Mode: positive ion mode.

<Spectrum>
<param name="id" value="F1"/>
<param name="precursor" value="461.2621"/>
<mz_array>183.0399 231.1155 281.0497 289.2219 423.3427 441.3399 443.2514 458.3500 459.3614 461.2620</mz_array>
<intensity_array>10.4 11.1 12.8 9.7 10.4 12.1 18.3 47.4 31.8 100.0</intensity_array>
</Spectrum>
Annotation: Losses from the precursor: H2O to 443.2514. Formula: undetermined. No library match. RT = 5.1 min

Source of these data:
Organism or sample type: Homo sapiens
MS platform: maXis
Sample: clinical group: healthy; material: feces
Title: DrugMetabolism
Keywords: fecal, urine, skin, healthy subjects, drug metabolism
